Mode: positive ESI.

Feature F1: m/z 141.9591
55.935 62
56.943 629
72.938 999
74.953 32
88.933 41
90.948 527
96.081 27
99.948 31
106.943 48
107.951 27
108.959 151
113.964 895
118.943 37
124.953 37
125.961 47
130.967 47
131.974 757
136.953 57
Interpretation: Reads as inorganic or metal-containing ion. RT 4 s.

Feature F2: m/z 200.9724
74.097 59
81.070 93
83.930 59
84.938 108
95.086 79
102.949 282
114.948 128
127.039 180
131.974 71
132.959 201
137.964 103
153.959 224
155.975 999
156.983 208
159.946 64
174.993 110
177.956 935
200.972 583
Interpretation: Reads as inorganic or metal-containing ion. RT 10 s.

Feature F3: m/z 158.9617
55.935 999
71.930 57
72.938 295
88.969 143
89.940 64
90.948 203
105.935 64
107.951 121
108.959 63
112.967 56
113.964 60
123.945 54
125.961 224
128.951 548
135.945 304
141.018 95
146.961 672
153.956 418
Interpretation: Reads as inorganic or metal-containing ion. RT 3 s.

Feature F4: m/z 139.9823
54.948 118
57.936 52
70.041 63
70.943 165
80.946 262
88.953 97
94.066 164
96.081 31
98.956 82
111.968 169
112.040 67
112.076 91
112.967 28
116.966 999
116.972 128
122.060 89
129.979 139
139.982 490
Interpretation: Reads as inorganic or metal-containing ion. RT 10 s.

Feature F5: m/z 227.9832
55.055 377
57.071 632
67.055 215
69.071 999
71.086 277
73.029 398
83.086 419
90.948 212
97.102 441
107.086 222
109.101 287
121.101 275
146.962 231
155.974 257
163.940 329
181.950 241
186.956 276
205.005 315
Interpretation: Likely iron adduct ion: FeC6H8N2O4+. A better scan would help confirm this. RT 3 s.

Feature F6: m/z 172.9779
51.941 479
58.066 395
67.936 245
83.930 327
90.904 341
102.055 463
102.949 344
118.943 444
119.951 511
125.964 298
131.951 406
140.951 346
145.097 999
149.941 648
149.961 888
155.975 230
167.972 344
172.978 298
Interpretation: Reads as inorganic or metal-containing ion. RT 4 s.

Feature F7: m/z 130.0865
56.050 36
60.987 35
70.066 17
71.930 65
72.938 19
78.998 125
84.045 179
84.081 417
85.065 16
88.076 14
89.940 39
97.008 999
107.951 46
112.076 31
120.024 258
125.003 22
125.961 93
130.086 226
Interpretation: The ion is C6H12NO2+. Much of the strong signal is not assigned to this ion. RT 9 s.

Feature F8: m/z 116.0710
54.948 11
60.045 14
69.034 14
70.066 999 C4H8N+ (CH2O2 lost)
70.942 13
71.050 46 C4H7O+ (CH3NO lost)
74.024 14
74.061 20
74.938 32
80.946 16
88.048 18
88.076 128 C4H10NO+ (CO lost)
88.953 17
92.949 11
93.037 48
98.060 22
99.045 10
116.071 321 C5H10NO2+ precursor
Interpretation: [M+H]+ of C5H9NO2; probably Proline, O=C(O)C1CCCN1 or a near isomer. RT 9 s.
Possible structures for C5H9NO2 [M+H]+ (probability): 36% Proline, O=C(O)C1CCCN1; 64% something else

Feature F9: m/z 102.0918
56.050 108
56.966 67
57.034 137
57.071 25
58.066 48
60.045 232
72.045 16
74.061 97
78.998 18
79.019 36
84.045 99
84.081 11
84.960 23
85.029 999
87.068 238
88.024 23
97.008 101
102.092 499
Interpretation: Tentative composition C5H12NO+. RT 9 s.

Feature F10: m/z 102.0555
56.050 121 C3H6N+ (CH2O2 lost)
56.966 68
57.034 122 C3H5O+ (CH3NO lost)
57.071 21
58.066 55 C3H8N+ (CO2 lost)
60.045 246 C2H6NO+ (C2H2O lost)
72.045 25
74.061 122 C3H8NO+ (CO lost)
78.998 20
79.019 28
84.045 90 C4H6NO+ (H2O lost)
84.081 16
84.960 16
85.029 999 C4H5O2+ (NH3 lost)
87.068 300
88.024 29
97.008 129
102.055 353 C4H8NO2+ precursor
Interpretation: Likely formula C4H7NO2 ([M+H]+, ion C4H8NO2+). RT 7 s.
Possible structures for C4H7NO2 [M+H]+ (probability): 26% Acetoacetamide, CC(=O)CC(N)=O; 74% something else

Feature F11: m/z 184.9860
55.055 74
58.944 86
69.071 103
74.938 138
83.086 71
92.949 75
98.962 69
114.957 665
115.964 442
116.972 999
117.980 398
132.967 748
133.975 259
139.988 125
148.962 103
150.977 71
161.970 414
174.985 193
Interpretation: Reads as inorganic or metal-containing ion. RT 4 s.

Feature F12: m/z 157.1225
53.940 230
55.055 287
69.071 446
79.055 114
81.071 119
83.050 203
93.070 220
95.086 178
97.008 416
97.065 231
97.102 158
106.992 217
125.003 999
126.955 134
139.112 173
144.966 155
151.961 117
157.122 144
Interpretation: Likely formula C9H16O2 ([M+H]+, ion C9H17O2+). RT 10 s.

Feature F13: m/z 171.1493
55.055 197 C4H7+
69.071 89 C5H9+
72.045 617 C3H6NO+ (C6H13N lost)
79.055 45 C6H7+ (C3H12N2O lost)
81.070 44 C6H9+ (C3H10N2O lost)
83.086 219 C6H11+ (C3H8N2O lost)
89.071 687 C3H9N2O+ (C6H10 lost)
89.940 40
93.070 39 C7H9+ (C2H10N2O lost)
95.086 60 C7H11+ (C2H8N2O lost)
97.008 40
97.065 44 C6H9O+ (C3H10N2 lost)
107.086 66 C8H11+ (CH8N2O lost)
125.961 52
130.966 63
141.970 46
148.977 170
171.149 999 C9H19N2O+ precursor
Interpretation: Likely formula C9H18N2O ([M+H]+, ion C9H19N2O+). RT 6 s.
Possible structures for C9H18N2O [M+H]+ (probability): 47% 3-Cyclohexyl-1,1-dimethylurea, CN(C)C(=O)NC1CCCCC1; 53% something else

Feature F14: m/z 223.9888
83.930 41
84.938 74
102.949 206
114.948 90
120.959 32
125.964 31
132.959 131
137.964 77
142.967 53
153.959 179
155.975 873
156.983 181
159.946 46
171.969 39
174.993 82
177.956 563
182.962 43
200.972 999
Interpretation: Reads as inorganic or metal-containing ion. RT 3 s.

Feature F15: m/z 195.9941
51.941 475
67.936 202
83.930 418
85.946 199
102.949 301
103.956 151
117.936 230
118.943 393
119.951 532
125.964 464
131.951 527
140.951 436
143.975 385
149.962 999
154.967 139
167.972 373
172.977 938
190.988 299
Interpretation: Reads as inorganic or metal-containing ion. RT 4 s.

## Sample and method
Source: Homo sapiens
Study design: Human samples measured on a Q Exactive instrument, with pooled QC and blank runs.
Sample metadata: method: Q Exactive
Title: data grenoble-08-06-2020-blabla
Tags: chu
